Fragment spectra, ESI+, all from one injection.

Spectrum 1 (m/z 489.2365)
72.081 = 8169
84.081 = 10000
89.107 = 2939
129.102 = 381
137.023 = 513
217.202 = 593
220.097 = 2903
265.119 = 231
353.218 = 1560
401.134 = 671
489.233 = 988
[M+H]+ of C24H32N4O7, probably Cepaciachelin, NCCCCNC(=O)C(CCCCNC(=O)c1cccc(O)c1O)NC(=O)c1cccc(O)c1O. Class: Benzene and substituted derivatives. Confidence 0.73. tR 4.1 min.
Candidates for C24H32N4O7 [M+H]+, with the chance of each: Cepaciachelin, NCCCCNC(=O)C(CCCCNC(=O)c1cccc(O)c1O)NC(=O)c1cccc(O)c1O (0.73); other (0.27)
Annotated peaks: 72.081: C4H10N+; 84.081: C5H10N+; 89.107: C4H13N2+; 137.023: C7H5O3+; 217.202: C10H25N4O+; 220.097: C12H14NO3+; 353.218: C17H29N4O4+; 401.134: C20H21N2O7+ loss of C4H12N2; 489.233: C24H33N4O7+ (precursor)

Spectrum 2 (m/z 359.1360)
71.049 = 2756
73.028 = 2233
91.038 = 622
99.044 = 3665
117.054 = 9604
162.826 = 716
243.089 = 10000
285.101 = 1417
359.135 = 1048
Tentatively CC(=O)C(O)C(O)Cn1c2nc(=O)[nH]c(=O)c-2nc2cc(C)c(C)cc21 or a related isomer (C17H18N4O5, [M+H]+). Confidence 0.50. tR 4.1 min.
Candidates, with the chance of each: CC(=O)C(O)C(O)Cn1c2nc(=O)[nH]c(=O)c-2nc2cc(C)c(C)cc21 as [M+H]+ (0.16); Cc1cc2nc3c(=O)[nH]c(=O)nc-3n(CC3OCC(O)C3O)c2cc1C as [M+H]+ (0.15); Riboflavin, Cc1cc2nc3c(=O)[nH]c(=O)nc-3n(CC(O)C(O)C(O)CO)c2cc1C as [M+H-H2O]+ (0.05); Cc1cc2nc3c(=O)[nH]c(=O)nc-3n(CC(O)C3COCO3)c2cc1C as [M+H]+ (0.04); other (0.60)
Annotated peaks: 71.049: C4H7O+; 73.028: C3H5O2+; 91.038: C3H7O3+; 99.044: C5H7O2+; 117.054: C5H9O3+; 285.101: C16H15NO4+•; 359.135: C17H19N4O5+ (precursor)

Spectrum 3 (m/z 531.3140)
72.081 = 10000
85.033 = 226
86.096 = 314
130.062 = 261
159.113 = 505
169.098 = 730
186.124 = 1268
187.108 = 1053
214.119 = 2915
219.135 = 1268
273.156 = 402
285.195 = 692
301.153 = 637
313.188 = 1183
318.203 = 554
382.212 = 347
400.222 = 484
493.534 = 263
Best ion formula, uncertain: C23H43N6O8+. Another ion of the same compound would help confirm this. Confidence 0.53. tR 4.1 min.
Annotated peaks: 72.081: C4H10N+; 159.113: C7H15N2O2+; 169.098: C8H13N2O2+; 186.124: C8H16N3O2+; 187.108: C8H15N2O3+; 273.156: C11H21N4O4+; 285.195: C18H25N2O+

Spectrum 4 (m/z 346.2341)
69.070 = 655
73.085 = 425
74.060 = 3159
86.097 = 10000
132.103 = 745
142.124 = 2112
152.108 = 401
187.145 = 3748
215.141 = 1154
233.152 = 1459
Tentatively Thr-Leu-Ile, CCC(C)C(NC(=O)C(CC(C)C)NC(=O)C(N)C(C)O)C(=O)O or a related isomer (C16H31N3O5, [M+H]+). Class: Polypeptides. Confidence 0.52. tR 3.9 min.
Candidates for C16H31N3O5 [M+H]+, with the chance of each: Thr-Ile-Ile, CCC(C)C(NC(=O)C(NC(=O)C(N)C(C)O)C(C)CC)C(=O)O (0.13); Thr-Ile-Leu, CCC(C)C(NC(=O)C(N)C(C)O)C(=O)NC(CC(C)C)C(=O)O (0.07); Thr-Leu-Ile, CCC(C)C(NC(=O)C(CC(C)C)NC(=O)C(N)C(C)O)C(=O)O (0.05); other (0.75)
Annotated peaks: 69.070: C5H9+; 74.060: C3H8NO+; 86.097: C5H12N+; 132.103: C6H14NO2+; 215.141: C13H17N3+•; 233.152: C13H19N3O+•

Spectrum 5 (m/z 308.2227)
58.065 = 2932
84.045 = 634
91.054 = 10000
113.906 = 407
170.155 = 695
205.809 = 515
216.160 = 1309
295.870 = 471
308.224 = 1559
Best ion formula, uncertain: C18H30NO3+. Confidence 0.80. tR 4.1 min.
Annotated peaks: 58.065: C3H8N+; 84.045: C4H6NO+; 91.054: C7H7+; 170.155: C10H20NO+; 216.160: C11H22NO3+ loss of C7H8; 308.224: C18H30NO3+ (precursor)

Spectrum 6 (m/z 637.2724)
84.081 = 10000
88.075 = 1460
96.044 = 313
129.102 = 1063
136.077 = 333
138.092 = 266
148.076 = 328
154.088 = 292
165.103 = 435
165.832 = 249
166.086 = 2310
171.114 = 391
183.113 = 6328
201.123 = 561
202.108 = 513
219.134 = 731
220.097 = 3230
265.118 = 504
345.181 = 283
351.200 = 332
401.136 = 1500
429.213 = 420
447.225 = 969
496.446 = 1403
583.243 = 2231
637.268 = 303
Small ions: 129.102 C6H13N2O+, 88.075 C4H10NO+, 84.081 C5H10N+. Often a marker: 84.081 (lysine or pipecolate immonium); isomers are possible. tR 3.9 min.

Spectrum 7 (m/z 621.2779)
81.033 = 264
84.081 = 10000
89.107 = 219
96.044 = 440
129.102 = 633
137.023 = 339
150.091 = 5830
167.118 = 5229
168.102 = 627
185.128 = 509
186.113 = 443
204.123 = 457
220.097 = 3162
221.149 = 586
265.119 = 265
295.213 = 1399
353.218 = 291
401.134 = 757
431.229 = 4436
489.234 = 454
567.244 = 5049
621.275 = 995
Neutral losses: 3 H2O to 567.244. Small ions: 167.118 C9H15N2O+, 150.091 C9H12NO+, 129.102 C6H13N2O+, 84.081 C5H10N+. Often a marker: 84.081 (lysine or pipecolate immonium); isomers are possible. Tentative formulas, best first: C29H41N4O11+ 0.10. tR 4.1 min.

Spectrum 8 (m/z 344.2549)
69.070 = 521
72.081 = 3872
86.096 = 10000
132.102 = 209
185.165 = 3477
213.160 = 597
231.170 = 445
Tentatively Val-Leu-Ile, CCC(C)C(NC(=O)C(CC(C)C)NC(=O)C(N)C(C)C)C(=O)O or a related isomer (C17H33N3O4, [M+H]+). Class: Polypeptides. Confidence 0.52. tR 4.2 min.
Candidates for C17H33N3O4 [M+H]+, with the chance of each: Val-Ile-Ile, CCC(C)C(NC(=O)C(NC(=O)C(N)C(C)C)C(C)CC)C(=O)O (0.06); Val-Ile-Leu, CCC(C)C(NC(=O)C(N)C(C)C)C(=O)NC(CC(C)C)C(=O)O (0.04); Val-Leu-Ile, CCC(C)C(NC(=O)C(CC(C)C)NC(=O)C(N)C(C)C)C(=O)O (0.03); other (0.87)
Annotated peaks: 69.070: C5H9+; 72.081: C4H10N+; 86.096: C5H12N+; 185.165: C10H21N2O+; 213.160: C11H21N2O2+; 231.170: C11H23N2O3+

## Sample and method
Source: Burkholderia
Instrument: Orbitrap ID-X
Extract: methanol pellet extraction
Medium: M9
Method: Orbitrap ID-X LC-MS/MS
Study: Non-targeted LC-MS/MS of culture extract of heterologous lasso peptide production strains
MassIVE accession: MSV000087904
